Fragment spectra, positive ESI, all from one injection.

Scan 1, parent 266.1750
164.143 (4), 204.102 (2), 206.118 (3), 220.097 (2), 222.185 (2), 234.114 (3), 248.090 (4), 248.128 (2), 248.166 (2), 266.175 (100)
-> Ion formula probably C15H24NO3+. Elutes at 2.2 min.

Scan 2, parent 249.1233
176.107 (2, C11H14NO+ loss of C2H3NO2), 189.103 (2, C11H13N2O+ loss of C2H4O2), 203.119 (3, C12H15N2O+ loss of CH2O2), 204.102 (1, C12H14NO2+ loss of CH3NO), 205.134 (2, C12H17N2O+ loss of CO2), 231.078 (3), 231.114 (7, C13H15N2O2+ loss of H2O), 231.149 (12), 232.097 (2, C13H14NO3+ loss of NH3), 249.124 (100, C13H17N2O3+ (precursor))
-> The ion is C13H17N2O3+. A better scan would help confirm this. (p = 0.98). Elutes at 2.2 min.

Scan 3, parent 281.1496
163.087 (3, C9H11N2O+ loss of C5H10O3), 193.134 (3, C11H17N2O+ loss of C3H4O3), 207.113 (4, C11H15N2O2+ loss of C3H6O2), 235.110 (3), 237.124 (2, C12H17N2O3+ loss of C2H4O), 245.129 (12, C14H17N2O2+ loss of 2 H2O), 263.103 (8), 263.139 (18, C14H19N2O3+ loss of H2O), 264.122 (2), 281.151 (100, C14H21N2O4+ (precursor))
-> The ion is C14H21N2O4+. A better scan would help confirm this. (p = 0.93). Elutes at 2.3 min.

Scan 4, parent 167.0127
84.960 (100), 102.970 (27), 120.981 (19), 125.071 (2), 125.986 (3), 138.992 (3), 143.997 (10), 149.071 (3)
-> Likely inorganic or metal-containing ion. (p = 0.80). Elutes at 2.3 min.

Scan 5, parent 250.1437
162.091 (1, C10H12NO+ loss of C4H8O2), 176.106 (3, C11H14NO+ loss of C3H6O2), 190.122 (2, C12H16NO+ loss of C2H4O2), 204.102 (3, C12H14NO2+ loss of C2H6O), 204.139 (2, C13H18NO+ loss of CH2O2), 206.117 (1, C12H16NO2+ loss of C2H4O), 232.096 (6), 232.132 (5, C14H18NO2+ loss of H2O), 232.152 (1), 250.144 (100, C14H20NO3+ (precursor))
-> The ion is C14H20NO3+. (p = 1.00). Elutes at 2.3 min.

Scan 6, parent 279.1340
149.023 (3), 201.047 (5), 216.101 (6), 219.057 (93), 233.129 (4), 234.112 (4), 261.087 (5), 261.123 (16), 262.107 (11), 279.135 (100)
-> The ion is C14H19N2O4+. A better scan would help confirm this. Elutes at 2.3 min.

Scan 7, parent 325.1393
231.114 (6, C13H15N2O2+ loss of C2H6O4), 247.109 (7, C13H15N2O3+ loss of C2H6O3), 261.122 (6), 275.103 (12, C14H15N2O4+ loss of CH6O2), 279.133 (8, C14H19N2O4+ loss of CH2O2), 289.118 (11, C15H17N2O4+ loss of 2 H2O), 307.092 (7), 307.129 (54, C15H19N2O5+ loss of H2O), 308.114 (8), 325.141 (100, C15H21N2O6+ (precursor))
-> Likely formula C15H20N2O6 ([M+H]+, ion C15H21N2O6+). (p = 0.75). Elutes at 2.3 min.

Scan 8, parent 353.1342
175.116 (11), 289.115 (15), 290.102 (10, C15H16NO5+ loss of CH5NO2), 293.114 (9), 307.128 (15, C15H19N2O5+ loss of CH2O2), 317.111 (16), 335.123 (63, C16H19N2O6+ loss of H2O), 335.160 (11), 336.110 (13), 353.134 (100, C16H21N2O7+ (precursor))
-> The ion is C16H21N2O7+. A better scan would help confirm this. (p = 0.94). Elutes at 2.4 min.

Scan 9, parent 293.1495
108.081 (2, C7H10N+ loss of C8H11NO4), 135.092 (2, C8H11N2+ loss of C7H10O4), 154.086 (2, C8H12NO2+ loss of C7H9NO2), 206.118 (2, C12H16NO2+ loss of C3H5NO2), 247.145 (2), 263.140 (3, C14H19N2O3+ loss of CH2O), 275.103 (5), 275.139 (7, C15H19N2O3+ loss of H2O), 276.124 (2, C15H18NO4+ loss of NH3), 293.151 (100, C15H21N2O4+ (precursor))
-> Likely formula C15H20N2O4 ([M+H]+, ion C15H21N2O4+). (p = 0.72). Elutes at 2.4 min.

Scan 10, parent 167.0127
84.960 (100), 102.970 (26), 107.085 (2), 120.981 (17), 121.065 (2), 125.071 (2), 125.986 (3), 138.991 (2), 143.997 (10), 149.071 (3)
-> Likely inorganic or metal-containing ion. (p = 0.80). Elutes at 2.4 min.

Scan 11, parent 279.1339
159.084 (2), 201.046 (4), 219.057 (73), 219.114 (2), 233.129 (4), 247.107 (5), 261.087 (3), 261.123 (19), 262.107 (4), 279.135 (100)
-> The ion is C14H19N2O4+. A better scan would help confirm this. Elutes at 2.4 min.

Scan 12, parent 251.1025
88.039 (21, C3H6NO2+ loss of C9H9NO2), 146.060 (100, C9H8NO+ loss of C3H7NO3), 206.117 (3), 215.082 (3), 223.144 (2), 233.092 (4, C12H13N2O3+ loss of H2O), 233.129 (6), 234.112 (2), 251.103 (14, C12H15N2O4+ (precursor))
-> Likely formula C12H14N2O4 ([M+H]+, ion C12H15N2O4+). (p = 0.80). Elutes at 2.4 min.
Candidates for C12H14N2O4 [M+H]+, with the chance of each: COC(=O)C(N)CC1(O)C(=O)Nc2ccccc21 (in silico): 0.10 | none of these: 0.90

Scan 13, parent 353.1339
289.116 (12, C12H19NO7+•), 291.134 (8, C15H19N2O4+ loss of CH2O3), 293.112 (10), 307.127 (15), 317.109 (12), 321.109 (10, C15H17N2O6+ loss of CH4O), 335.124 (49, C16H19N2O6+ loss of H2O), 335.160 (14), 336.107 (12, C16H18NO7+ loss of NH3), 353.134 (100, C16H21N2O7+ (precursor))
-> Ion formula probably C16H21N2O7+. (p = 0.56). Elutes at 2.5 min.

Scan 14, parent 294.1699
96.081 (1, C6H10N+ loss of C10H14O4), 166.087 (1, C9H12NO2+ loss of C7H12O2), 234.150 (1, C14H20NO2+ loss of C2H4O2), 248.092 (1), 253.118 (1), 276.084 (2), 276.124 (4), 276.160 (3, C16H22NO3+ loss of H2O), 277.117 (2), 294.170 (100, C16H24NO4+ (precursor))
-> Ion formula probably C16H24NO4+. (p = 0.81). Elutes at 2.5 min.

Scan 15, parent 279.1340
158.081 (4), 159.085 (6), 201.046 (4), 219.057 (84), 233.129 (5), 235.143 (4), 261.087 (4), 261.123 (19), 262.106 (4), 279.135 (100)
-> The ion is C14H19N2O4+. A better scan would help confirm this. Elutes at 2.5 min.

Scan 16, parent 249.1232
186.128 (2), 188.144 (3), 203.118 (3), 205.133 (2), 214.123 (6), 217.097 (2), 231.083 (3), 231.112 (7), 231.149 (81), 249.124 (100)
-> The ion is C13H17N2O3+. Elutes at 2.5 min.

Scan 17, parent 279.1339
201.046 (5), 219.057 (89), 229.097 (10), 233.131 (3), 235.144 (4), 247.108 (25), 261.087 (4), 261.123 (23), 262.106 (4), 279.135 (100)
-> The ion is C14H19N2O4+. A better scan would help confirm this. Elutes at 2.6 min.

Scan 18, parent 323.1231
166.098 (10), 263.103 (13, C13H15N2O4+ loss of C2H4O2), 273.124 (8), 277.118 (18, C14H17N2O4+ loss of CH2O2), 287.102 (13, C15H15N2O4+ loss of 2 H2O), 291.097 (9, C14H15N2O5+ loss of CH4O), 291.134 (9), 305.113 (48, C15H17N2O5+ loss of H2O), 305.150 (49), 323.124 (100, C15H19N2O6+ (precursor))
-> The ion is C15H19N2O6+. (p = 0.99). Elutes at 2.6 min.

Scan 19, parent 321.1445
114.092 (5, C6H12NO+), 261.122 (3), 271.108 (4, C15H15N2O3+ loss of CH6O2), 275.103 (8, C14H15N2O4+ loss of C2H6O), 275.139 (5, C15H19N2O3+ loss of CH2O2), 289.119 (9, C15H17N2O4+ loss of CH4O), 303.098 (8), 303.135 (22, C16H19N2O4+ loss of H2O), 304.118 (3, C16H18NO5+ loss of NH3), 321.146 (100, C16H21N2O5+ (precursor))
-> The ion is C16H21N2O5+. A better scan would help confirm this. (p = 0.96). Elutes at 2.7 min.

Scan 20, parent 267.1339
166.086 (6, C9H12NO2+ loss of C4H7NO2), 191.118 (37, C11H15N2O+ loss of C2H4O3), 204.102 (6, C12H14NO2+ loss of CH5NO2), 217.097 (8, C12H13N2O2+ loss of CH6O2), 221.129 (9, C12H17N2O2+ loss of CH2O2), 235.108 (54, C12H15N2O3+ loss of CH4O), 249.089 (9), 249.124 (26), 250.107 (10, C13H16NO4+ loss of NH3), 267.135 (100, C13H19N2O4+ (precursor))
-> Likely formula C13H18N2O4 ([M+H]+, ion C13H19N2O4+). (p = 0.86). Elutes at 2.7 min.

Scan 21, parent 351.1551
114.092 (4, C6H12NO+), 125.060 (4, C7H9O2+), 305.111 (5), 310.130 (5), 315.129 (5), 319.130 (10), 333.106 (12), 333.144 (19, C17H21N2O5+ loss of H2O), 334.135 (5), 351.156 (100, C17H23N2O6+ (precursor))
-> Likely formula C17H22N2O6 ([M+H]+, ion C17H23N2O6+). (p = 0.73). Elutes at 2.7 min.

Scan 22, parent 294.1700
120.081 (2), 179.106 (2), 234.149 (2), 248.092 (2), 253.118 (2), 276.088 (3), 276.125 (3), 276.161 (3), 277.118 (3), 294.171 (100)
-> Ion formula probably C16H24NO4+. Elutes at 2.7 min.

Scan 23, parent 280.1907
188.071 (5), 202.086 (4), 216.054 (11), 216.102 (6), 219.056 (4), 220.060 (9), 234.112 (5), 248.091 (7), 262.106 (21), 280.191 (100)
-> Reads as calcium adduct ion (CaC10H30N3O3+). (p = 0.55). Elutes at 2.7 min.

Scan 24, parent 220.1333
118.086 (1, C5H12NO2+ loss of C8H6), 160.075 (1, C10H10NO+ loss of C3H8O), 160.112 (1, C11H14N+ loss of C2H4O2), 174.091 (1, C11H12NO+ loss of C2H6O), 174.127 (1, C12H16N+ loss of CH2O2), 176.082 (1), 178.061 (4), 202.084 (2), 202.122 (3, C13H16NO+ loss of H2O), 220.133 (100, C13H18NO2+ (precursor))
-> Ion formula probably C13H18NO2+. (p = 0.78). Elutes at 2.7 min.

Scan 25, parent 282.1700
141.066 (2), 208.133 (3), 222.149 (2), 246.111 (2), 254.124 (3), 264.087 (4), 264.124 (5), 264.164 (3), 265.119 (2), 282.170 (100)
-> The ion is C15H24NO4+. A better scan would help confirm this. Elutes at 2.7 min.

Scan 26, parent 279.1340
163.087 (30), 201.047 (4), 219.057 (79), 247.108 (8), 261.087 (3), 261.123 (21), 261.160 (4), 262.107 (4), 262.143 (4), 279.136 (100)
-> The ion is C14H19N2O4+. A better scan would help confirm this. Elutes at 2.8 min.

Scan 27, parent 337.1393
273.124 (6, C15H17N2O3+ loss of CH2O2 + H2O), 277.118 (10, C14H17N2O4+ loss of C2H4O2), 287.103 (5, C15H15N2O4+ loss of CH6O2), 291.133 (12, C15H19N2O4+ loss of CH2O2), 305.114 (12, C15H17N2O5+ loss of CH4O), 319.089 (6), 319.128 (28), 319.167 (10), 320.111 (7), 337.140 (100, C16H21N2O6+ (precursor))
-> The ion is C16H21N2O6+. (p = 0.99). Elutes at 2.8 min.

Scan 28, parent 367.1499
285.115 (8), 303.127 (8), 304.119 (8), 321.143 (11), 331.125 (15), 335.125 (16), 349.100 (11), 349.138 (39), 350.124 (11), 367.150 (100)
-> Ion formula probably C17H23N2O7+. Elutes at 2.8 min.

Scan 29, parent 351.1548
291.134 (4, C15H19N2O4+ loss of C2H4O2), 305.110 (4), 305.149 (5, C16H21N2O4+ loss of CH2O2), 310.127 (6), 315.132 (5), 319.129 (10, C16H19N2O5+ loss of CH4O), 333.106 (11), 333.145 (21, C17H21N2O5+ loss of H2O), 334.133 (7), 351.156 (100, C17H23N2O6+ (precursor))
-> Ion formula probably C17H23N2O6+. (p = 0.85). Elutes at 2.9 min.

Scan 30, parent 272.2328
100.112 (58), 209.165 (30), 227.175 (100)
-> Losses from the precursor: C2H7N to 227.175. Candidate ion formulas, none certain: C14H30N3O2+ 0.79. If right, neutral C14H29N3O2, [M+H]+. Assuming C14H30N3O2+: main product ions: 227.175 C12H23N2O2+, 209.165 C12H21N2O+, 100.112 C6H14N+. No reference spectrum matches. Elutes at 2.9 min.

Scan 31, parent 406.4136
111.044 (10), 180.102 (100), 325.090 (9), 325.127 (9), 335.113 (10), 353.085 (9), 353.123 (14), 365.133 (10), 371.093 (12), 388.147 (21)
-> Fragments with one fitting formula: 111.044 C6H7O2+. Formula: undetermined. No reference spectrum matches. Elutes at 3.0 min.

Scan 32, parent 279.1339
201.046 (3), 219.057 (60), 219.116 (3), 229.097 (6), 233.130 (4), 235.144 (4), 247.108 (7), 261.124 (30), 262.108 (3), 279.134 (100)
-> Ion formula probably C14H19N2O4+. A better scan would help confirm this. Elutes at 3.0 min.

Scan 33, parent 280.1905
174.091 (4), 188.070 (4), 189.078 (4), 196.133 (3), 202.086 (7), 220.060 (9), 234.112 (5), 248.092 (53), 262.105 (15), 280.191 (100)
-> Ion formula probably C16H26NO3+. Elutes at 3.0 min.

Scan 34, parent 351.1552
291.133 (5, C15H19N2O4+ loss of C2H4O2), 301.118 (11, C16H17N2O4+ loss of CH6O2), 310.128 (14, C15H20NO6+ loss of C2H3N), 315.131 (5), 319.129 (24, C16H19N2O5+ loss of CH4O), 333.106 (9), 333.144 (27, C17H21N2O5+ loss of H2O), 333.187 (5), 334.131 (6), 351.156 (100, C17H23N2O6+ (precursor))
-> Ion formula probably C17H23N2O6+. (p = 0.78). Elutes at 3.1 min.

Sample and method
Source given for the study: environmental samples
Mass spectrometer: Q Exactive
Material: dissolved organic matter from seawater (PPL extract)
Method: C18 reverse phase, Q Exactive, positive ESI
Extract: solid phase extraction (PPL), methanol
Study: Lab ETNP 2017 and 2018
Keywords: DOM, marine metabolomes
MassIVE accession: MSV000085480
